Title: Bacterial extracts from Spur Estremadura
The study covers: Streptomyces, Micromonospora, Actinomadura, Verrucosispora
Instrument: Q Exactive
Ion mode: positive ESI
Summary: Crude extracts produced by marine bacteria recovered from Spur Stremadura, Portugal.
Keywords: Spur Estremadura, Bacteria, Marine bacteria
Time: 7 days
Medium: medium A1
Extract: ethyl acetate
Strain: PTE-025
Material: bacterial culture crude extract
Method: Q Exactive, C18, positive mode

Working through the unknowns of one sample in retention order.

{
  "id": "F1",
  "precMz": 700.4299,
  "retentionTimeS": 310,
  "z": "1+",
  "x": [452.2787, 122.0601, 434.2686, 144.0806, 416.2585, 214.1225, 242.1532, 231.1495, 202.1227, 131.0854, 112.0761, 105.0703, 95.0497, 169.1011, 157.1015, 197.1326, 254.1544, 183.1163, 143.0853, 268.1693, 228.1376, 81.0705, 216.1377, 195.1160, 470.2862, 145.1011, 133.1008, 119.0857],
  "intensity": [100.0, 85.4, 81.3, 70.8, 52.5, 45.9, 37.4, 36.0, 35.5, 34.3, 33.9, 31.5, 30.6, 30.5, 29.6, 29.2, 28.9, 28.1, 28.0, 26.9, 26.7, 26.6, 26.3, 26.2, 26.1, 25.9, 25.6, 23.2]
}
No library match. No confident formula. Low-mass fragments fit 169.1011 C13H13+, 157.1015 C12H13+, 145.1011 C11H13+, 144.0806 C10H10N+, 143.0853 C11H11+, 133.1008 C10H13+, 131.0854 C10H11+, 119.0857 C9H11+, 112.0761 C6H10NO+, 105.0703 C8H9+, 95.0497 C6H7O+, 81.0705 C6H9+.

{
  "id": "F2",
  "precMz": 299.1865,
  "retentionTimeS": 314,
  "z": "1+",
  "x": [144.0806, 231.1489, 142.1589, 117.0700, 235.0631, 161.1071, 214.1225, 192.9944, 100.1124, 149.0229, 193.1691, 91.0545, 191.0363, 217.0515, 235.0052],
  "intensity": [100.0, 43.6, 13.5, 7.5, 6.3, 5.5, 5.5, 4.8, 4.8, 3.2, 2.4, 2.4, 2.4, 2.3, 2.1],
  "ann": ["C10H10N+", "C14H19N2O+ (C3H4N2 lost)", "", "C9H9+", "", "C10H13N2+", "C14H16NO+ (C3H7N3 lost)", "", "C6H14N+", "", "", "", "", "", ""]
}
Tentative composition C17H23N4O+.

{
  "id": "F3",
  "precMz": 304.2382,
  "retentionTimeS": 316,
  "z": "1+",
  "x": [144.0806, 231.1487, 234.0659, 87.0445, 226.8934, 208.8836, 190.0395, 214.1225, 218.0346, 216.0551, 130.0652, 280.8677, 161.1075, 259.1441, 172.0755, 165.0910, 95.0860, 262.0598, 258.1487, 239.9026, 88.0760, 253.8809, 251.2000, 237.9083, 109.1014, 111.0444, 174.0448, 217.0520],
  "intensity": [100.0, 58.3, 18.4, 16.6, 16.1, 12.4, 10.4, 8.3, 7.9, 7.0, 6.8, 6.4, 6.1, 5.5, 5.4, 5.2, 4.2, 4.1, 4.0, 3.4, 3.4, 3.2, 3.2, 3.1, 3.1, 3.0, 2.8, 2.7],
  "ann": ["C10H10N+", "C14H19N2O+ (C4H11N lost)", "", "", "", "", "", "", "", "", "C9H8N+", "", "C10H13N2+", "", "", "", "C7H11+", "", "", "", "", "", "", "", "", "", "", ""]
}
[M+NH4]+ of C18H26N2O; a weak lead is tryptamine-C8:0, CCCCCCCC(=O)NCCc1c[nH]c2ccccc12 or something close to it.
Ranked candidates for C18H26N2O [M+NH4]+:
  tryptamine-C8:0, CCCCCCCC(=O)NCCc1c[nH]c2ccccc12 0.44
  something else 0.56

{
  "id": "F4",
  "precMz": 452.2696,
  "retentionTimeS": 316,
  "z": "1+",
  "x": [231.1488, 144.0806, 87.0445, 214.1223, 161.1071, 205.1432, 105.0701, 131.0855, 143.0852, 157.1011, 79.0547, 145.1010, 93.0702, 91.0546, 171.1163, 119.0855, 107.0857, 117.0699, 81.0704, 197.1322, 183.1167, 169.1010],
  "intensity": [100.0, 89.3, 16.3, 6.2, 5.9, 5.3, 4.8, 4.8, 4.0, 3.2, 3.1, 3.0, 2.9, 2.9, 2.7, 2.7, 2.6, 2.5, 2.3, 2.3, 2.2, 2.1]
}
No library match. No confident formula. Low-mass fragments fit 161.1071 C10H13N2+, 144.0806 C10H10N+, 87.0445 C4H7O2+.

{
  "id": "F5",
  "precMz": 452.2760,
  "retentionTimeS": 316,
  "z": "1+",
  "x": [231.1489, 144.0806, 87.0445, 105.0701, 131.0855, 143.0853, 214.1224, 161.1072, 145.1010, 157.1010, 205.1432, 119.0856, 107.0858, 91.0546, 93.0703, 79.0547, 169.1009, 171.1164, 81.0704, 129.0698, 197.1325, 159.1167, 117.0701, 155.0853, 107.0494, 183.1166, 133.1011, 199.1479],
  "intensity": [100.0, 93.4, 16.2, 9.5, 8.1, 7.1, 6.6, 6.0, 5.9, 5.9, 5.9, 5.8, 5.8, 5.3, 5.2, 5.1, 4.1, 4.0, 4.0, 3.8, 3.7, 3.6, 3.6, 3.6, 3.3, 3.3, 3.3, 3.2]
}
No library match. Formula candidates: C23H38N3O6+ (100% of fragment height). Low-mass fragments fit 161.1072 C10H13N2+, 157.1010 C12H13+, 145.1010 C11H13+, 144.0806 C10H10N+, 143.0853 C11H11+, 131.0855 C10H11+, 119.0856 C9H11+, 107.0858 C8H11+, 105.0701 C8H9+, 93.0703 C7H9+, 91.0546 C7H7+, 87.0445 C4H7O2+, 79.0547 C6H7+.

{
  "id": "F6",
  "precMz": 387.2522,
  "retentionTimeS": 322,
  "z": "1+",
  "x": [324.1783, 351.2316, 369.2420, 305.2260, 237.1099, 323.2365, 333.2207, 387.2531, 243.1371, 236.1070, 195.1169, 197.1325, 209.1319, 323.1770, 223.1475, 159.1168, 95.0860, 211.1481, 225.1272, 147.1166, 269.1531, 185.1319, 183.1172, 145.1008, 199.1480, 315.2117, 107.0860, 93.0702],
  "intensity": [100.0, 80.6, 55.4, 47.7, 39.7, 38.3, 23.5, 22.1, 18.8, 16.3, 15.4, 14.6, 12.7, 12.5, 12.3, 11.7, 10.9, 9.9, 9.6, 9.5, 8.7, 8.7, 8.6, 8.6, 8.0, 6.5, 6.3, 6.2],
  "ann": ["", "C24H31O2+ (2 H2O lost)", "C24H33O3+ (H2O lost)", "C23H29+ (CH6O4 lost)", "", "C23H31O+ (CH2O2 + H2O lost)", "C24H29O+ (3 H2O lost)", "C24H35O4+ (precursor)", "C16H19O2+", "", "C15H15+", "C15H17+", "C16H17+", "", "C17H19+", "C12H15+", "C7H11+", "C16H19+", "C16H17O+", "C11H15+", "C18H21O2+", "C14H17+", "C14H15+", "C11H13+", "C15H19+", "C24H27+ (H8O4 lost)", "C8H11+", "C7H9+"]
}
Composition C24H35O4+; not identified further. Possibly formed in the source.

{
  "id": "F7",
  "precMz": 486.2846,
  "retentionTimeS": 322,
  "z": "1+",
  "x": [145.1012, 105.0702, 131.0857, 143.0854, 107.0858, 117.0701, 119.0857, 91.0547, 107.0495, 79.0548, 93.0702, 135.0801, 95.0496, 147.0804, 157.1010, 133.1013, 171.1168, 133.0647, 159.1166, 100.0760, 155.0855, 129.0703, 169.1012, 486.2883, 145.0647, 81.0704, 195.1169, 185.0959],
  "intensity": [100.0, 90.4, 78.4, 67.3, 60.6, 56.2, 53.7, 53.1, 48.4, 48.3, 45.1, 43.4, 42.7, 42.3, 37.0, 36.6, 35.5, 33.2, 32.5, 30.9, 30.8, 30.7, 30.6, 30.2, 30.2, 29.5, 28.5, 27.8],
  "ann": ["C11H13+", "C8H9+", "C10H11+", "C11H11+", "C8H11+", "C9H9+", "C9H11+", "C7H7+", "C7H7O+", "C6H7+", "C7H9+", "C9H11O+", "C6H7O+", "C10H11O+", "C12H13+", "C10H13+", "C13H15+", "C9H9O+", "C12H15+", "C5H10NO+", "C12H11+", "C10H9+", "C13H13+", "C28H40NO6+ (precursor)", "C10H9O+", "C6H9+", "C15H15+", "C13H13O+"]
}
C28H40NO6+; most likely C28H39NO6 as [M+H]+. No structure assigned.

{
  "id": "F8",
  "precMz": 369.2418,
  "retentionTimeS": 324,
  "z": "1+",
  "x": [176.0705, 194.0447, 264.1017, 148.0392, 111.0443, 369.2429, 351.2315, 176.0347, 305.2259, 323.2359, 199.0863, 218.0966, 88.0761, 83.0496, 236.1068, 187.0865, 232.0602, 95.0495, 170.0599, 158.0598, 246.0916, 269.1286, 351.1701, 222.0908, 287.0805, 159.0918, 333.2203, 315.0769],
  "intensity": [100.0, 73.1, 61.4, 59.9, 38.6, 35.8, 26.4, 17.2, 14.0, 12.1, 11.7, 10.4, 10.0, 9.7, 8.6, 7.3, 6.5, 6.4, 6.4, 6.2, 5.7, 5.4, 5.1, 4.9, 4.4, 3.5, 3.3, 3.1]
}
Composition C24H33O3+; not identified further. Possibly formed in the source. Much of the strong signal is not assigned to this ion.

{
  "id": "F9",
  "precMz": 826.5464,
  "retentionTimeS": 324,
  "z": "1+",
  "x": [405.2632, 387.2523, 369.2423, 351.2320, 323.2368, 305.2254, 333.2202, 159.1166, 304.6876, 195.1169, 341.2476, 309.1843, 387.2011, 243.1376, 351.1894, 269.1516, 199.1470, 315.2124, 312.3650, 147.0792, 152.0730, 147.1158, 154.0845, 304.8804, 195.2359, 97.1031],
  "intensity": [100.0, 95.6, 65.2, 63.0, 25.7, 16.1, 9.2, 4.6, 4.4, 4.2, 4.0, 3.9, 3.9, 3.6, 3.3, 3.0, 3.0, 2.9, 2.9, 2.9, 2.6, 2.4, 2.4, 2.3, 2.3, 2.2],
  "ann": ["C24H37O5+", "C24H35O4+", "C24H33O3+", "C24H31O2+", "C23H31O+", "C23H29+", "C24H29O+", "C12H15+", "", "C15H15+", "", "", "", "", "", "", "", "", "", "", "", "", "", "", "", ""]
}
[2M+NH4]+ of C24H36O5; a weak lead is 3a-7,12-diketo-cholanic-acid, CC(CCC(=O)O)C1CCC2C3C(=O)CC4CC(O)CCC4(C)C3CC(=O)C12C or something close to it. This ion alone may not settle the call.

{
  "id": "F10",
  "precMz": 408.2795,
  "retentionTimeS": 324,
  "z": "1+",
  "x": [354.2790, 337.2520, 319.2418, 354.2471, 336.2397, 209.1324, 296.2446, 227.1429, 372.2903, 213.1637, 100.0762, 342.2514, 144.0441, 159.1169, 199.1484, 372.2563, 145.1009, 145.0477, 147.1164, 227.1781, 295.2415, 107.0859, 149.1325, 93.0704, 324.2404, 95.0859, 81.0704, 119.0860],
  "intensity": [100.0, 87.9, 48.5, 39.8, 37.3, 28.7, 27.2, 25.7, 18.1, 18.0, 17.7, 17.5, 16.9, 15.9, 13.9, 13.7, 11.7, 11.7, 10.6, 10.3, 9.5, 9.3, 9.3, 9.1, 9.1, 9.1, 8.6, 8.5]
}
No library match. No confident formula. Mass differences fit 3 H2O to 354.2471. Low-mass fragments fit 159.1169 C12H15+, 149.1325 C11H17+, 147.1164 C11H15+, 145.1009 C11H13+, 119.0860 C9H11+, 107.0859 C8H11+, 100.0762 C5H10NO+, 95.0859 C7H11+, 93.0704 C7H9+, 81.0704 C6H9+.

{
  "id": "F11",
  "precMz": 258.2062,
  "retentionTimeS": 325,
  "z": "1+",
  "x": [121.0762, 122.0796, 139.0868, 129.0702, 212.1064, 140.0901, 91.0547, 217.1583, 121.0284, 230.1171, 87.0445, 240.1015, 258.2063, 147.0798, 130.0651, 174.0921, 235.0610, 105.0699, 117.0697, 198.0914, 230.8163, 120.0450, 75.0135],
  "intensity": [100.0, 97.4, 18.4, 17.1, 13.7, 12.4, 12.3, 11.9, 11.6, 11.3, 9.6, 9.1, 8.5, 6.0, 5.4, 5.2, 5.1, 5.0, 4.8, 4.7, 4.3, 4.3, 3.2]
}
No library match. No confident formula. Low-mass fragments fit 87.0445 C4H7O2+.

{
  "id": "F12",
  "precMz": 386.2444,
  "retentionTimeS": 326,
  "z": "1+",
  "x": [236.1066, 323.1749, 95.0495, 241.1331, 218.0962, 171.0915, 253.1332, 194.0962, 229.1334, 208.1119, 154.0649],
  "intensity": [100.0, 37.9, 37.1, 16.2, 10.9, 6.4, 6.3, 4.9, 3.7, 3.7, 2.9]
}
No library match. Formula candidates: C22H32N3O3+ (70% of fragment height). Low-mass fragments fit 171.0915 C11H11N2+, 95.0495 C6H7O+.

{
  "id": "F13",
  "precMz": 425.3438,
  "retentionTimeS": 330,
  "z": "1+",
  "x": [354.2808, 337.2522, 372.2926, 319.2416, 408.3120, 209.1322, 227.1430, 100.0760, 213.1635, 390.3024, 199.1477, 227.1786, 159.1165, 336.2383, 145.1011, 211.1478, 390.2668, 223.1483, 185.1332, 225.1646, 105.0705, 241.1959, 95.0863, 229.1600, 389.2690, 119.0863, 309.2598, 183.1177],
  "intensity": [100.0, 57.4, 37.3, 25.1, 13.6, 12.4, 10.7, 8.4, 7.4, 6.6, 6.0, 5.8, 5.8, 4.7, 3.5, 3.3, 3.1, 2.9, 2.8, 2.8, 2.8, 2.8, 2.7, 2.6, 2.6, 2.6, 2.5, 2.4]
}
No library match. No confident formula. Low-mass fragments fit 159.1165 C12H15+, 100.0760 C5H10NO+.

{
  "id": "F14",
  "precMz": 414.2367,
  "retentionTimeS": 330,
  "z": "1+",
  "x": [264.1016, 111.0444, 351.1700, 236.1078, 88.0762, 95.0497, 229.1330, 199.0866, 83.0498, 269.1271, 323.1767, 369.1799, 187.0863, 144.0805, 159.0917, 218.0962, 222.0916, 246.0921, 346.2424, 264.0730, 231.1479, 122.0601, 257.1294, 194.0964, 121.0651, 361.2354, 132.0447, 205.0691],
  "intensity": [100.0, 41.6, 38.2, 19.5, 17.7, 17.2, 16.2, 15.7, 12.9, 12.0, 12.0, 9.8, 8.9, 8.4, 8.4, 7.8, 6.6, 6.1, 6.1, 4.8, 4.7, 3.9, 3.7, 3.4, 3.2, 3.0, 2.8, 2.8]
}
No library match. No confident formula. Low-mass fragments fit 159.0917 C10H11N2+, 144.0805 C10H10N+, 111.0444 C6H7O2+, 95.0497 C6H7O+, 88.0762 C4H10NO+, 83.0498 C5H7O+.

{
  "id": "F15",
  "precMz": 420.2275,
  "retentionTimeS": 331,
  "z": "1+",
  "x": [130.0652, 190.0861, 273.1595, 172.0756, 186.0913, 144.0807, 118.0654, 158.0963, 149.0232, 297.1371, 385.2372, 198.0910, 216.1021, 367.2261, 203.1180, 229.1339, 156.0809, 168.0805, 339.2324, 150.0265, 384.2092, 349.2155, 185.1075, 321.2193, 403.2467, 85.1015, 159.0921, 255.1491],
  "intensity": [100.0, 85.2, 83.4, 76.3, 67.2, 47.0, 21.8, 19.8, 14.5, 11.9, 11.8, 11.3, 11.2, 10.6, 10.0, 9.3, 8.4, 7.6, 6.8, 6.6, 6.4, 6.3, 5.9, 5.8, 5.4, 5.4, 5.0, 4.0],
  "ann": ["C9H8N+", "C11H12NO2+", "C16H21N2O2+", "C11H10NO+", "C12H12NO+", "C10H10N+", "C8H8N+", "C11H12N+", "C8H5O3+", "C18H19NO3+•", "", "C13H12NO+", "C13H14NO2+", "C22H29N3O2+•", "C12H15N2O+", "C14H17N2O+", "C11H10N+", "C12H10N+", "", "", "C25H26N3O+ (2 H2O lost)", "C24H29O2+ (CHN3O lost)", "C12H13N2+", "", "", "C6H13+", "C10H11N2+", ""]
}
C25H30N3O3+; most likely C25H29N3O3 as [M+H]+. No structure assigned.

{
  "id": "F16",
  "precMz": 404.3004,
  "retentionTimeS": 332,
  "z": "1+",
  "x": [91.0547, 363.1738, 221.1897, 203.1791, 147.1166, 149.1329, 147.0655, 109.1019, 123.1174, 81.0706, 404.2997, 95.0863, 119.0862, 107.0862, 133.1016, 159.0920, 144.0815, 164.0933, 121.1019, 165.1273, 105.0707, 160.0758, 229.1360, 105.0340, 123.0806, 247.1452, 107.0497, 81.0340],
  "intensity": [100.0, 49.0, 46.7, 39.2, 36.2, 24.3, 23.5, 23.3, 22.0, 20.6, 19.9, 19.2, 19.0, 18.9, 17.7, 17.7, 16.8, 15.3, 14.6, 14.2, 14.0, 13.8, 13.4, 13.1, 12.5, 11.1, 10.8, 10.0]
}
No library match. No confident formula. Low-mass fragments fit 159.0920 C10H11N2+, 149.1329 C11H17+, 147.1166 C11H15+, 144.0815 C10H10N+, 133.1016 C10H13+, 123.1174 C9H15+, 121.1019 C9H13+, 119.0862 C9H11+, 109.1019 C8H13+, 107.0862 C8H11+, 107.0497 C7H7O+, 105.0707 C8H9+, 95.0863 C7H11+, 91.0547 C7H7+, 81.0706 C6H9+, 81.0340 C5H5O+.

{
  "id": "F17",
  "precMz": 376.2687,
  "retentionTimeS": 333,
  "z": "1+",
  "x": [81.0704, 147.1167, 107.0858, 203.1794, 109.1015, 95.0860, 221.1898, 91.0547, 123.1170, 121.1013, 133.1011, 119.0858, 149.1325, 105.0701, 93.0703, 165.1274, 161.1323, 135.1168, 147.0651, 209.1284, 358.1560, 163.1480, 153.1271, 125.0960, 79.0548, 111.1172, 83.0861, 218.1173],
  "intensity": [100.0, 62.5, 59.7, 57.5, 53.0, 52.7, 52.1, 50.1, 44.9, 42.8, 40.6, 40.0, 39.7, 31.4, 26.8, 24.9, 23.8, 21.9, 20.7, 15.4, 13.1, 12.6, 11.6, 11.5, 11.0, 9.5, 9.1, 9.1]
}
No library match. Formula candidates: C19H38NO6+ (91% of fragment height). If C19H38NO6+: peaks explained: 203.1794 C15H23+, 165.1274 C11H17O+, 163.1480 C12H19+, 161.1323 C12H17+, 153.1271 C10H17O+, 149.1325 C11H17+, 147.1167 C11H15+, 147.0651 C6H11O4+, 135.1168 C10H15+, 133.1011 C10H13+, 125.0960 C8H13O+, 123.1170 C9H15+, 121.1013 C9H13+, 119.0858 C9H11+, 111.1172 C8H15+, 109.1015 C8H13+, 107.0858 C8H11+, 105.0701 C8H9+, 95.0860 C7H11+, 93.0703 C7H9+, 91.0547 C7H7+, 83.0861 C6H11+, 81.0704 C6H9+, 79.0548 C6H7+.

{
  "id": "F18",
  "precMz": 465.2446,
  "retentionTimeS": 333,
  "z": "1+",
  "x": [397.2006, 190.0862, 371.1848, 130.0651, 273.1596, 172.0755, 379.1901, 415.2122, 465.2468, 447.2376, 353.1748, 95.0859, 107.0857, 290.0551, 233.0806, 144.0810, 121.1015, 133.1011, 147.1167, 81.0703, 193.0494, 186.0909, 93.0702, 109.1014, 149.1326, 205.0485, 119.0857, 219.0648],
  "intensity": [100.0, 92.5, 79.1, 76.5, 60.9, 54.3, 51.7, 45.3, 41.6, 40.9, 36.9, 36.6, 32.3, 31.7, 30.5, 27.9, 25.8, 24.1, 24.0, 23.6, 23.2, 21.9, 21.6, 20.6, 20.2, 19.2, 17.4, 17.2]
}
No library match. No confident formula. Low-mass fragments fit 149.1326 C11H17+, 147.1167 C11H15+, 144.0810 C10H10N+, 133.1011 C10H13+, 130.0651 C9H8N+, 121.1015 C9H13+, 119.0857 C9H11+, 109.1014 C8H13+, 107.0857 C8H11+, 95.0859 C7H11+, 93.0702 C7H9+, 81.0703 C6H9+.

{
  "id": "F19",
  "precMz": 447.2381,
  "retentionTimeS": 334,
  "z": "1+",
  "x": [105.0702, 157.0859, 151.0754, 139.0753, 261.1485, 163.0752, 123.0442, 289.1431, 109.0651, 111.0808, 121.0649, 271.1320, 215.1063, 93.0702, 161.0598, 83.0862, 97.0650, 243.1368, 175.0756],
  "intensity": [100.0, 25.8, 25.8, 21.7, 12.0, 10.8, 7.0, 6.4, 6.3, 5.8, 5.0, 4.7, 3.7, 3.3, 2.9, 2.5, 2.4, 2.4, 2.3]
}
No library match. Formula candidates: C25H35O7+ (100% of fragment height); C26H31N4O3+ (100% of fragment height). The first would be C25H34O7 as [M+H]+. If C25H35O7+: fragment formulas: 289.1431 C17H21O4+, 271.1320 C17H19O3+, 261.1485 C16H21O3+, 163.0752 C10H11O2+, 157.0859 C8H13O3+, 151.0754 C9H11O2+, 139.0753 C8H11O2+, 123.0442 C7H7O2+, 121.0649 C8H9O+, 111.0808 C7H11O+, 109.0651 C7H9O+, 105.0702 C8H9+.
